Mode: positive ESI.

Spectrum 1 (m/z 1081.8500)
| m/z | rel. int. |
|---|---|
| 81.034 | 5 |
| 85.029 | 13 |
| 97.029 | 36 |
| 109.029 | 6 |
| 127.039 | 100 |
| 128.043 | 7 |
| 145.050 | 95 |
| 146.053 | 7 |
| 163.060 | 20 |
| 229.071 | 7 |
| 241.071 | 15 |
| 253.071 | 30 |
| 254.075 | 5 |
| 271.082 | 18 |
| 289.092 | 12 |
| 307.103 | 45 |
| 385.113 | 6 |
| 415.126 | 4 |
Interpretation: Fragments with one fitting formula: 127.039 C6H7O3+, 109.029 C6H5O2+, 97.029 C5H5O2+, 85.029 C4H5O2+. Retention 300 s.

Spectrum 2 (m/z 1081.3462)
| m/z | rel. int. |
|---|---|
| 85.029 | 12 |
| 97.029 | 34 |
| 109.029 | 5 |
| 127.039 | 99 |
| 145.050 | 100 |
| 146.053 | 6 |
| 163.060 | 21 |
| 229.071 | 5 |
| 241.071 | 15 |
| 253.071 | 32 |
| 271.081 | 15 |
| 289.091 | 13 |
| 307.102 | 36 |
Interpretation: Fragments with one fitting formula: 127.039 C6H7O3+, 97.029 C5H5O2+, 85.029 C4H5O2+. Retention 222 s.

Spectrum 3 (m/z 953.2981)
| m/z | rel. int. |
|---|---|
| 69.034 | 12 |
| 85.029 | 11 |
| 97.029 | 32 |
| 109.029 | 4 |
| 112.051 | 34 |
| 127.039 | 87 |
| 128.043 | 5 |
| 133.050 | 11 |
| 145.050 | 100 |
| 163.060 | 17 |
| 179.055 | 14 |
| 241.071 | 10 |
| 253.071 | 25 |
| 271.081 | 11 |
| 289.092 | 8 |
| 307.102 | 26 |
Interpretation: Fragments with one fitting formula: 127.039 C6H7O3+, 112.051 C4H6N3O+, 97.029 C5H5O2+, 85.029 C4H5O2+, 69.034 C4H5O+. Retention 223 s.

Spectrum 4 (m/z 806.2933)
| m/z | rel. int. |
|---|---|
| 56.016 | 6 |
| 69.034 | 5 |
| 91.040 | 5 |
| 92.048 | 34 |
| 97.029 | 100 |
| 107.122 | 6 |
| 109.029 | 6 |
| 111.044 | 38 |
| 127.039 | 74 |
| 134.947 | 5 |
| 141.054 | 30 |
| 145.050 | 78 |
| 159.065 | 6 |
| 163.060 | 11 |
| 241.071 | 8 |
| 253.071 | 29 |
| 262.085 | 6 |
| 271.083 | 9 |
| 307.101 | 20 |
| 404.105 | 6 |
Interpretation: Fragments with one fitting formula: 127.039 C6H7O3+, 111.044 C6H7O2+, 109.029 C6H5O2+, 97.029 C5H5O2+, 91.040 C3H7O3+. Retention 305 s.

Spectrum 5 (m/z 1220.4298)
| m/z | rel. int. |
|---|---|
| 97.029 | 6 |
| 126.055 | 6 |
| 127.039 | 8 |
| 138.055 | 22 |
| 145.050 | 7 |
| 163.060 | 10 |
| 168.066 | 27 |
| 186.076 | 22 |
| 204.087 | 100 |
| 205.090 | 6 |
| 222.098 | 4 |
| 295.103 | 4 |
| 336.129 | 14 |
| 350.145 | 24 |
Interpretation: Fragments with one fitting formula: 127.039 C6H7O3+, 126.055 C6H8NO2+, 97.029 C5H5O2+. Retention 226 s.

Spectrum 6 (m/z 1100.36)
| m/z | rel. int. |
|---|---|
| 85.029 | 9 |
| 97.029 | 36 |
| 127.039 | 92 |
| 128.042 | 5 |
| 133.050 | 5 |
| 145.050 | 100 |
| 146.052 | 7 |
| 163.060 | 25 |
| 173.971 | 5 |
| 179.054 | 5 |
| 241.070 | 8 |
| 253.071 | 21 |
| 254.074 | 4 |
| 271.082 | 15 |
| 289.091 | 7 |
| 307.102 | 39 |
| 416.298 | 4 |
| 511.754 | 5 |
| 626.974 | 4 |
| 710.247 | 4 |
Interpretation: Fragments with one fitting formula: 127.039 C6H7O3+, 97.029 C5H5O2+, 85.029 C4H5O2+. Retention 232 s.

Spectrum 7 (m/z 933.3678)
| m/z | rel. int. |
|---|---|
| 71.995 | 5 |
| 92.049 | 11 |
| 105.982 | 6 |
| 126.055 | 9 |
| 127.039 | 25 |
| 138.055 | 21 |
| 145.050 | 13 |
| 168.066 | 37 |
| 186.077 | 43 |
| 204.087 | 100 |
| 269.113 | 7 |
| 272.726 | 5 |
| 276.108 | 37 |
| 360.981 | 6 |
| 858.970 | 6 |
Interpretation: Fragments with one fitting formula: 127.039 C6H7O3+, 92.049 C6H6N+. Retention 235 s.

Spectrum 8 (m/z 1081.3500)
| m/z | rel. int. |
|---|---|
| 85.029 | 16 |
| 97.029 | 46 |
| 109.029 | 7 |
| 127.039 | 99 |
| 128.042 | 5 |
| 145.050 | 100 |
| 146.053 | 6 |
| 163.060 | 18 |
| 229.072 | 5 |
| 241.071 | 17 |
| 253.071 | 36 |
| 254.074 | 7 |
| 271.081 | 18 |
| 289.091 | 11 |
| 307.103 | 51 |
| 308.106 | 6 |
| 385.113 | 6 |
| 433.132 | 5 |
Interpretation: Fragments with one fitting formula: 127.039 C6H7O3+, 109.029 C6H5O2+, 97.029 C5H5O2+, 85.029 C4H5O2+. Retention 299 s.

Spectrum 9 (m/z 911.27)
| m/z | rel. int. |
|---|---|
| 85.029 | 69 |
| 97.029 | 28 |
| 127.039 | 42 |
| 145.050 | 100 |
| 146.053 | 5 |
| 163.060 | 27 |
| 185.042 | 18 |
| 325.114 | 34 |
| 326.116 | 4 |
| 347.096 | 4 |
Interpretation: Fragments with one fitting formula: 127.039 C6H7O3+, 97.029 C5H5O2+, 85.029 C4H5O2+. Retention 243 s.

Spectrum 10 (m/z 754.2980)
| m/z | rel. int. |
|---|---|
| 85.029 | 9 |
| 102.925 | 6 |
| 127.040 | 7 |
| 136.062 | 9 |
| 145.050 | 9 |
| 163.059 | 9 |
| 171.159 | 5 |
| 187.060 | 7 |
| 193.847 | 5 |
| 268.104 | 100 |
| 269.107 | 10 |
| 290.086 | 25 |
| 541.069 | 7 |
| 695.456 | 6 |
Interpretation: Fragments with one fitting formula: 127.040 C6H7O3+, 85.029 C4H5O2+. Retention 247 s.

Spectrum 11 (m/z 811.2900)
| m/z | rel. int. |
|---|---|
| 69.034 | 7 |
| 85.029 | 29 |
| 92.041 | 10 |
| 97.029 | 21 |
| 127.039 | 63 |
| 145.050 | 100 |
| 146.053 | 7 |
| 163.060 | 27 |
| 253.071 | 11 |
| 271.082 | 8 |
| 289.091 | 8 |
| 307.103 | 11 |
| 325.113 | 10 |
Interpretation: Fragments with one fitting formula: 127.039 C6H7O3+, 97.029 C5H5O2+, 85.029 C4H5O2+, 69.034 C4H5O+. Retention 192 s.

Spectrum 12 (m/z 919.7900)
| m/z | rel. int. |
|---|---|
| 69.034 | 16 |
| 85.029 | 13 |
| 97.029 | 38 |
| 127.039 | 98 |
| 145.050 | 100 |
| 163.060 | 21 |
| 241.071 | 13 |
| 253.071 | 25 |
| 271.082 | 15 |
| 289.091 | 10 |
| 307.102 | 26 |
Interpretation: Fragments with one fitting formula: 127.039 C6H7O3+, 97.029 C5H5O2+, 85.029 C4H5O2+, 69.034 C4H5O+. Retention 267 s.

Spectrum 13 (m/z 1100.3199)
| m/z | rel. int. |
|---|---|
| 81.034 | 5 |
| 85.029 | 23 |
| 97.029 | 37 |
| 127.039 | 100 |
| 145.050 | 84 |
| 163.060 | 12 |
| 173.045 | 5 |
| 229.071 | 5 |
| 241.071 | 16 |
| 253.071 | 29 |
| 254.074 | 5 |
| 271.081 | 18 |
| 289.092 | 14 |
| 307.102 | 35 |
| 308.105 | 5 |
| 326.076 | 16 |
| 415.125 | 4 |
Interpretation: Fragments with one fitting formula: 127.039 C6H7O3+, 97.029 C5H5O2+, 85.029 C4H5O2+. Retention 269 s.

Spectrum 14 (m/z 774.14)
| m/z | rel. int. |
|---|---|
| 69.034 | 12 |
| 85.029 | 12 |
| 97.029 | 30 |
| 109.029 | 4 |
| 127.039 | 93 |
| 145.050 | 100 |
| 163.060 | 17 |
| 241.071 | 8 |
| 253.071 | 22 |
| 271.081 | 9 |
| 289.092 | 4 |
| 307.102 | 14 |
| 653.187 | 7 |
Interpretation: Fragments with one fitting formula: 127.039 C6H7O3+, 97.029 C5H5O2+, 85.029 C4H5O2+, 69.034 C4H5O+. Retention 224 s.

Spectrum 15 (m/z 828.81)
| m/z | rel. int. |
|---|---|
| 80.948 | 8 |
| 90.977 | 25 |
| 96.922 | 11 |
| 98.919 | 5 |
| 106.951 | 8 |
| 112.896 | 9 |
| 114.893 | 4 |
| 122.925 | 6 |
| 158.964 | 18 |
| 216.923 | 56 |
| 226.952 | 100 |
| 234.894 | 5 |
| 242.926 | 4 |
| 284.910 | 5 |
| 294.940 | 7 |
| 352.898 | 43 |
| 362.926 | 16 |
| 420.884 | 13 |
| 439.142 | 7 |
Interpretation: Likely salt cluster ion: C11H11O22ClNa13+. Estimated probability 0.81. Retention 164 s.

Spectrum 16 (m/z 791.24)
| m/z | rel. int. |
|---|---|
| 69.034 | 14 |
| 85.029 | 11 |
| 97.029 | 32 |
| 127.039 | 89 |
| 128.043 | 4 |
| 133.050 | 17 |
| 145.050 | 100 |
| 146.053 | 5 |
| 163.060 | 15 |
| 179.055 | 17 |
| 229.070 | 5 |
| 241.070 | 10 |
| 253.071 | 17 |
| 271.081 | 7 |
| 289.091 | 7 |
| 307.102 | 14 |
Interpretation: Fragments with one fitting formula: 127.039 C6H7O3+, 97.029 C5H5O2+, 85.029 C4H5O2+, 69.034 C4H5O+. Retention 226 s.

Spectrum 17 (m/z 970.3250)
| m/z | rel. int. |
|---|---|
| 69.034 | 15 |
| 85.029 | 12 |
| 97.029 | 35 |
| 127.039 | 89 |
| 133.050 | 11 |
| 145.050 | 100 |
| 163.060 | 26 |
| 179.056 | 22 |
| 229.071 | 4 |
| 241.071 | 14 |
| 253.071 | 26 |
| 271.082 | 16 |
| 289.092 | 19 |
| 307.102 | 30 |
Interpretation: Fragments with one fitting formula: 127.039 C6H7O3+, 97.029 C5H5O2+, 85.029 C4H5O2+, 69.034 C4H5O+. Retention 223 s.

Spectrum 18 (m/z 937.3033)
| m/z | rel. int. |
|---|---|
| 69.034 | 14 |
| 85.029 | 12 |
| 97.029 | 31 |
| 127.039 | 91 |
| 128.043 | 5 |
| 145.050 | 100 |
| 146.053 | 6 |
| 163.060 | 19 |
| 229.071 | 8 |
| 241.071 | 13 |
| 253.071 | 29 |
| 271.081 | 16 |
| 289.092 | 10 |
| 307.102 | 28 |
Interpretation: Fragments with one fitting formula: 127.039 C6H7O3+, 97.029 C5H5O2+, 85.029 C4H5O2+, 69.034 C4H5O+. Retention 225 s.

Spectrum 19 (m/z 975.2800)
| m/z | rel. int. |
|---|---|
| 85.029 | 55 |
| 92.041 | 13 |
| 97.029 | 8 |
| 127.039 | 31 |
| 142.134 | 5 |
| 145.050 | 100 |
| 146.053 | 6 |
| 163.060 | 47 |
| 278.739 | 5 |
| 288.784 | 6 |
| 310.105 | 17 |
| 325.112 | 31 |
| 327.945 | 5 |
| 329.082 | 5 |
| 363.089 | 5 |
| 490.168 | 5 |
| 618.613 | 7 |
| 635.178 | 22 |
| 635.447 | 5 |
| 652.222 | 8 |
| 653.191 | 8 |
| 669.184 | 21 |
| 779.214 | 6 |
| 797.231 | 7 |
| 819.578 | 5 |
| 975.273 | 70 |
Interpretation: Fragments with one fitting formula: 142.134 C7H16N3+, 127.039 C6H7O3+, 97.029 C5H5O2+, 85.029 C4H5O2+. Retention 223 s.

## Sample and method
Species: Nostoc punctiforme
MS platform: Q Exactive
Preparation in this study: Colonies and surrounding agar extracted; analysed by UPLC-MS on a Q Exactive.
Genotype: pks2 knockout
Strain: ATCC 29133 (PCC 73102)
Project: Nostoc punctiforme ATCC 29133
